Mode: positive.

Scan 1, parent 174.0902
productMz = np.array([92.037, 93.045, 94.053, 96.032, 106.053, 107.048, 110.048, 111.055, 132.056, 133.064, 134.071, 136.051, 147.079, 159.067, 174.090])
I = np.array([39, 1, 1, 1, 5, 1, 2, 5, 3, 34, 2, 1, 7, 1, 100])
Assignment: Losses from the precursor: HCN to 147.079. Fragments with one fitting formula: 134.071 C7H8N3+, 132.056 C7H6N3+. No confident formula. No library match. RT 7.8 min.

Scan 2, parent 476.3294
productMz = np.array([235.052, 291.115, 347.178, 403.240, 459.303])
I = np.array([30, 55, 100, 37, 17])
assignment = ["C12H12O3P+", "C16H20O3P+", "C20H28O3P+", "C24H36O3P+ loss of C4H11N", "C28H44O3P+ loss of NH3"]
Assignment: Tentatively bis(2,4-ditert-butylphenyl) hydrogen phosphite, CC(C)(C)c1ccc(OP(O)Oc2ccc(C(C)(C)C)cc2C(C)(C)C)c(C(C)(C)C)c1 (C28H43O3P, [M+NH4]+). Likely class: Benzene and substituted derivatives. Confidence 0.57. RT 7.9 min.
Structure candidates for C28H43O3P [M+NH4]+, most likely first: bis(2,4-ditert-butylphenyl) hydrogen phosphite, CC(C)(C)c1ccc(OP(O)Oc2ccc(C(C)(C)C)cc2C(C)(C)C)c(C(C)(C)C)c1 57%; not listed 43%

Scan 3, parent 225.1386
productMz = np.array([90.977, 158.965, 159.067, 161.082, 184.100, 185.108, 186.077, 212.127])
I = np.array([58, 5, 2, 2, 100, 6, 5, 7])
assignment = ["", "", "", "", "C12H12N2+•", "C12H13N2+ loss of C3H4", "", ""]
Assignment: Tentative composition C15H17N2+. This scan alone may not settle the call. Confidence 0.74. RT 8.0 min.

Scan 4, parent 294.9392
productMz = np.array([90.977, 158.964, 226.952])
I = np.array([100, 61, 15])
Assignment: Reads as inorganic or metal-containing ion. Confidence 0.80. RT 8.4 min.

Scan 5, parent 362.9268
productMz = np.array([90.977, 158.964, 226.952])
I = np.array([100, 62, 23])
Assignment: Reads as inorganic or metal-containing ion. Confidence 0.80. RT 8.4 min.

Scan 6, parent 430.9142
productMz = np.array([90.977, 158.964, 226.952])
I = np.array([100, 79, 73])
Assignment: Likely salt cluster ion: C6H6O12Na7+. Confidence 0.84. RT 8.4 min.

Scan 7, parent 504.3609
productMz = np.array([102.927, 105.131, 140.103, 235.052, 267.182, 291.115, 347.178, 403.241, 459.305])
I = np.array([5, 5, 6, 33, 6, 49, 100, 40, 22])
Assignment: Formula candidates: C30H51NO3P+ 0.23. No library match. RT 7.9 min.

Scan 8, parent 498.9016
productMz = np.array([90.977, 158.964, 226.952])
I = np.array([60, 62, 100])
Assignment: Likely salt cluster ion: C7H3O10F6Na6+. Confidence 0.96. RT 8.4 min.

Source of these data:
Acquired on: Q Exactive
Sample metadata: run type: blank
Data set: BSH diet mouse fecal QE
